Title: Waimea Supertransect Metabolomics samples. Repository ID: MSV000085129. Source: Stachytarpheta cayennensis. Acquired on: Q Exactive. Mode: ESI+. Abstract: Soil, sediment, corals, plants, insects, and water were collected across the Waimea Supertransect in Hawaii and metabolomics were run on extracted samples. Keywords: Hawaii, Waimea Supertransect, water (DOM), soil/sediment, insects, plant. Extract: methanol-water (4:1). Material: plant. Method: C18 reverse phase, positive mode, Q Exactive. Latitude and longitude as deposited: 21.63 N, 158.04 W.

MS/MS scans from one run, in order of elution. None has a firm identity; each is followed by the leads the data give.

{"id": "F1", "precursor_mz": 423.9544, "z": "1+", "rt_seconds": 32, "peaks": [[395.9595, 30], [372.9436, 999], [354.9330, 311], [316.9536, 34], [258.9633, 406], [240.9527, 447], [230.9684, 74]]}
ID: Reads as inorganic or metal-containing ion.

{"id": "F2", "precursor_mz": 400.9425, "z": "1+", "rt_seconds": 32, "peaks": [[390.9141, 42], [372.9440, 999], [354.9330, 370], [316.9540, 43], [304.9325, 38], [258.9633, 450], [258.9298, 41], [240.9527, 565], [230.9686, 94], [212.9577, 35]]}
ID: Reads as inorganic or metal-containing ion.

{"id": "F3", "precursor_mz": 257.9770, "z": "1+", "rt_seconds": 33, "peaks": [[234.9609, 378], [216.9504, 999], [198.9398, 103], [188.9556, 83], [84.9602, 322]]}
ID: Reads as inorganic or metal-containing ion.

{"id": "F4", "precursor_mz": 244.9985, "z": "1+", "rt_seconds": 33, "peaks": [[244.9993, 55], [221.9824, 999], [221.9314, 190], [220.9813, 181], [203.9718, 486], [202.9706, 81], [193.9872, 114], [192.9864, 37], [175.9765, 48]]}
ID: Reads as inorganic or metal-containing ion.

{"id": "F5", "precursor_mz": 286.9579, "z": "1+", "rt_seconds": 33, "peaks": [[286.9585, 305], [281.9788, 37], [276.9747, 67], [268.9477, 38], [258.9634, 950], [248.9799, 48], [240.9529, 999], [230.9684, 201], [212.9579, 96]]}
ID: Reads as inorganic or metal-containing ion.

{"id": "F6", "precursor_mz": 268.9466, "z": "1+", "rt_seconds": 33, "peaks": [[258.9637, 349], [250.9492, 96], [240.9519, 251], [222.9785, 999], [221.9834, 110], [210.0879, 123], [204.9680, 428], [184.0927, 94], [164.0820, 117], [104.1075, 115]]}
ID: Reads as inorganic or metal-containing ion.

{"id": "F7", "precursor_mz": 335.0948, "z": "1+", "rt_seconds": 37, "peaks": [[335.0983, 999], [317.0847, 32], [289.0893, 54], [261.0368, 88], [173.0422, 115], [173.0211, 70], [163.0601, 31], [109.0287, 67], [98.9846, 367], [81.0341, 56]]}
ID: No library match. Candidate ion formulas, none certain: C11H20NaO10+ (93% of fragment height). If right, neutral C11H20O10, [M+Na]+. Assuming C11H20NaO10+: fragments: 317.0847 C11H18NaO9+, 289.0893 C10H18NaO8+, 173.0422 C5H10NaO5+, 163.0601 C6H11O5+, 109.0287 C6H5O2+, 81.0341 C5H5O+. Neutral losses: CH2O2 to 289.0893, C6H10O5 to 173.0422.

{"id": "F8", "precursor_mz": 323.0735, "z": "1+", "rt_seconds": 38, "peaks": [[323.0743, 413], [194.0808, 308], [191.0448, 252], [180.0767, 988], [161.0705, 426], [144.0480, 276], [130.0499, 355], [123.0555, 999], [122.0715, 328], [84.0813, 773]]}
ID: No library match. No formula scored well. Small ions: 130.0499 C5H8NO3+, 123.0555 C6H7N2O+, 122.0715 C6H8N3+.

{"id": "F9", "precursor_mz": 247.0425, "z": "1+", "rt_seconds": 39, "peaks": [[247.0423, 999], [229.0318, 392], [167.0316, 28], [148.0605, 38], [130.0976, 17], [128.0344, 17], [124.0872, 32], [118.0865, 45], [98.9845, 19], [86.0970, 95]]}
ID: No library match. No formula scored well. Neutral losses: H2O to 229.0318.

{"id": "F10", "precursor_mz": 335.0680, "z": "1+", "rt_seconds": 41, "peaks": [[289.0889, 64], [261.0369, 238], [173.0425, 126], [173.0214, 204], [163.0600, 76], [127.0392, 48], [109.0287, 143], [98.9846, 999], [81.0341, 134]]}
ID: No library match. No formula scored well. Small ions: 109.0287 C6H5O2+.

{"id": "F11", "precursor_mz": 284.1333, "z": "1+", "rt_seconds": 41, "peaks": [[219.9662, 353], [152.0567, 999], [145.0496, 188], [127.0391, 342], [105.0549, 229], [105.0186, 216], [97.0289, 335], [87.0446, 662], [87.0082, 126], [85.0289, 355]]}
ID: Ion formula probably C10H22NO8+. This scan alone may not settle the call.
Peak formulas, by exact mass: m/z 85.0289 C4H5O2+ (loss of C6H17NO6); m/z 87.0082 C3H3O3+ (loss of C7H19NO5); m/z 87.0446 C4H7O2+ (loss of C6H15NO6); m/z 97.0289 C5H5O2+ (loss of C5H17NO6); m/z 105.0186 C3H5O4+ (loss of C7H17NO4); m/z 105.0549 C4H9O3+ (loss of C6H13NO5); m/z 127.0391 C6H7O3+ (loss of C4H15NO5); m/z 145.0496 C6H9O4+ (loss of C4H13NO4)

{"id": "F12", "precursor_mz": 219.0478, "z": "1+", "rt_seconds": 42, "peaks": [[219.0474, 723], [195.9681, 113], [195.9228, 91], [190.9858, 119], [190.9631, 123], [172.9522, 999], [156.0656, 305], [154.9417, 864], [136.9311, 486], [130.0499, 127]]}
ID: Reads as inorganic or metal-containing ion.

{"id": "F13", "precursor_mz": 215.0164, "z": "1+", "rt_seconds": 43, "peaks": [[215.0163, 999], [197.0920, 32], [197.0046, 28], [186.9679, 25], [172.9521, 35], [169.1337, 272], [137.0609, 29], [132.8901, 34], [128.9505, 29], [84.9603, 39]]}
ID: Ion formula C6H8NaO7+; adduct and structure open. This scan alone may not settle the call.

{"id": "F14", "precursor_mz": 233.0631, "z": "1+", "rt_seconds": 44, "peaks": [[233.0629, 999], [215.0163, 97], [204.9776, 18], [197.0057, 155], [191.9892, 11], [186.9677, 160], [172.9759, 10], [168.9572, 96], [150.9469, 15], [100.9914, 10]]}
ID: Ion formula probably C7H14NaO7+. This ion alone may not settle the call.

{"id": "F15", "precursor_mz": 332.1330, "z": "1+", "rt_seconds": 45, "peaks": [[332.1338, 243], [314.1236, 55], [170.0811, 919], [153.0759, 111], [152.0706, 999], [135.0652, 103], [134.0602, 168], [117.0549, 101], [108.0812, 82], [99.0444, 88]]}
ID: [M+H]+ of C14H21NO8; a weak lead is Pyridoxine + O-Hex, Cc1ncc(COC2OC(CO)C(O)C(O)C2O)c(CO)c1O or something close to it.
Structure candidates for C14H21NO8 [M+H]+, most likely first: 0.25 Pyridoxine + O-Hex, Cc1ncc(COC2OC(CO)C(O)C(O)C2O)c(CO)c1O; 0.75 none of these
Peak formulas, by exact mass: m/z 99.0444 C5H7O2+; m/z 108.0812 C7H10N+; m/z 117.0549 C5H9O3+; m/z 134.0602 C8H8NO+ (loss of C6H14O7); m/z 135.0652 C5H11O4+ (loss of C9H11NO4); m/z 152.0706 C8H10NO2+ (loss of C6H12O6); m/z 170.0811 C8H12NO3+ (loss of C6H10O5); m/z 314.1236 C14H20NO7+ (loss of H2O); m/z 332.1338 precursor

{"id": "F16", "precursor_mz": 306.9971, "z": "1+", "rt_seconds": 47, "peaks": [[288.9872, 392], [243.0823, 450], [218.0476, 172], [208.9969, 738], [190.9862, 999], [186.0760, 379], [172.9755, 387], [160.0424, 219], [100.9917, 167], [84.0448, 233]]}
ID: Reads as metal adduct ion.

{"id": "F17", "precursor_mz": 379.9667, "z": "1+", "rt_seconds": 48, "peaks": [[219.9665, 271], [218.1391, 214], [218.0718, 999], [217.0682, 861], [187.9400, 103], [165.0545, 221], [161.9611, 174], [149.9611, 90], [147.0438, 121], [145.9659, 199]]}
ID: Reads as iron adduct ion (FeC7H15NO11Cl+).

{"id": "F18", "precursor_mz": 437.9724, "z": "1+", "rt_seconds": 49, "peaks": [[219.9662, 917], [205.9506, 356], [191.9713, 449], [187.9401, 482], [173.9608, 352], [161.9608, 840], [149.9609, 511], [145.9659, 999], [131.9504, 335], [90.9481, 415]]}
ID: Reads as inorganic or metal-containing ion.

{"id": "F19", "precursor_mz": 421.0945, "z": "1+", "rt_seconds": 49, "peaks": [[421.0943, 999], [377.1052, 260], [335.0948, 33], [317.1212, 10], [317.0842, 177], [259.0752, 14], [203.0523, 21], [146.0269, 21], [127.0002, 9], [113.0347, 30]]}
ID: C14H22NaO13+; most likely C14H22O13 as [M+Na]+. No structure assigned.
Peak formulas, by exact mass: m/z 203.0523 C6H12NaO6+; m/z 317.0842 C11H18NaO9+ (loss of C3H4O4); m/z 335.0948 C11H20NaO10+ (loss of C3H2O3); m/z 377.1052 C13H22NaO11+ (loss of CO2); m/z 421.0943 precursor

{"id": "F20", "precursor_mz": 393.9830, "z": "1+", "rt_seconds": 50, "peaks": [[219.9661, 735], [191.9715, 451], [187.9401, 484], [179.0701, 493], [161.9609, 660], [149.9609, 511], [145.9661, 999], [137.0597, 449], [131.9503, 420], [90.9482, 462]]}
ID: Reads as inorganic or metal-containing ion.

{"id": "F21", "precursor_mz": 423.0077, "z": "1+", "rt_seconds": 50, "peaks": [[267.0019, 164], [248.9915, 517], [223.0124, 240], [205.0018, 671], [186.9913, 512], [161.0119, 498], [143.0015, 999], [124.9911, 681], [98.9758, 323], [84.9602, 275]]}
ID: Reads as calcium adduct ion (CaC13H14NO11Na+).

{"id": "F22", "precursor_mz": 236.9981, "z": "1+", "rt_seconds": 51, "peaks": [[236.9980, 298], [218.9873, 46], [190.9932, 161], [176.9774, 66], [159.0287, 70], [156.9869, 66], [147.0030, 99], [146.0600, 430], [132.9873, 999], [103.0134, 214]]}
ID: Reads as inorganic or metal-containing ion. This scan alone may not settle the call.

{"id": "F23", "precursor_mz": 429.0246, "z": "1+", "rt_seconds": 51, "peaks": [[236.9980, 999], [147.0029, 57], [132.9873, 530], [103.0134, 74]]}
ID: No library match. Candidate ion formulas, none certain: C13H18O12PS+ (91% of fragment height).

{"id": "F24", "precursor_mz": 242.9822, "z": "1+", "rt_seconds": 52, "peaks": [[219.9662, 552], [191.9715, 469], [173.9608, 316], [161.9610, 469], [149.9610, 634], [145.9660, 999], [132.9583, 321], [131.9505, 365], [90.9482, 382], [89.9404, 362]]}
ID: Reads as inorganic or metal-containing ion.

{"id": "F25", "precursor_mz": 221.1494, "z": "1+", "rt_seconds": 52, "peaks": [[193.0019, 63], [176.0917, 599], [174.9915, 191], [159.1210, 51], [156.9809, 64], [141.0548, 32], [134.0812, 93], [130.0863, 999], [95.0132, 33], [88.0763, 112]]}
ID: C9H21N2O4+; most likely C9H17NO4 as [M+NH4]+. No structure assigned. Likely class: Carboxylic acids and derivatives.
Peak formulas, by exact mass: m/z 88.0763 C4H10NO+ (loss of C5H11NO3); m/z 130.0863 C6H12NO2+ (loss of C3H9NO2); m/z 134.0812 C5H12NO3+ (loss of C4H9NO); m/z 176.0917 C7H14NO4+ (loss of C2H7N)

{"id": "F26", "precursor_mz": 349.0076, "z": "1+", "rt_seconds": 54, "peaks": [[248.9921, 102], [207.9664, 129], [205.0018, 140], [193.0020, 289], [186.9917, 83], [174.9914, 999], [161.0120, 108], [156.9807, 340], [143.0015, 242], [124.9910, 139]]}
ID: Reads as metal adduct ion.

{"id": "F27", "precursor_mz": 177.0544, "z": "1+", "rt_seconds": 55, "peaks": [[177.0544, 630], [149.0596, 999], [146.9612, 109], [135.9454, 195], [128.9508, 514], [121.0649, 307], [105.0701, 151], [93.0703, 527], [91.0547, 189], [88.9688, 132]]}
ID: Ion formula probably C10H9O3+.
Peak formulas, by exact mass: m/z 91.0547 C7H7+ (loss of C3H2O3); m/z 93.0703 C7H9+ (loss of C3O3); m/z 105.0701 C8H9+ (loss of C2O3); m/z 121.0649 C8H9O+ (loss of C2O2); m/z 149.0596 C9H9O2+ (loss of CO); m/z 177.0544 precursor

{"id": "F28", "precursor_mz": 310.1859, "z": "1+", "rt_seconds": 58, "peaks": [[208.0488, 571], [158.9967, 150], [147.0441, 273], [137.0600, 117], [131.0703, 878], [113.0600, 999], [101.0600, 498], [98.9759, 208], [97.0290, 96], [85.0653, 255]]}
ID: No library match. No formula scored well. Small ions: 131.0703 C6H11O3+, 101.0600 C5H9O2+, 97.0290 C5H5O2+, 85.0653 C5H9O+.

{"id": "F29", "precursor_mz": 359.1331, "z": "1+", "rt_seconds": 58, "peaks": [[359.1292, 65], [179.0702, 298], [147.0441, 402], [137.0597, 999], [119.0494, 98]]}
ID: C16H23O9+; most likely C16H22O9 as [M+H]+. No structure assigned.
Peak formulas, by exact mass: m/z 119.0494 C8H7O+; m/z 137.0597 C8H9O2+; m/z 147.0441 C9H7O2+; m/z 179.0702 C10H11O3+ (loss of C6H12O6)

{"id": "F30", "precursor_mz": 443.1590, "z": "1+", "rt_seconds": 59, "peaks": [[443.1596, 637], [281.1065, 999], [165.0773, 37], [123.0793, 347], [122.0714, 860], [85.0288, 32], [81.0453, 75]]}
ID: Ion formula probably C18H27N4O7S+.
Structure candidates for C18H26N4O7S [M+H]+, most likely first: 0.17 Cc1ncc(Cn2c(C)c(CCOC3OC(CO)C(O)C(O)C3O)sc2=O)c(N)n1 (in silico); 0.83 none of these
Peak formulas, by exact mass: m/z 81.0453 C4H5N2+; m/z 122.0714 C6H8N3+; m/z 123.0793 C6H9N3+•; m/z 281.1065 C12H17N4O2S+ (loss of C6H10O5); m/z 443.1596 precursor
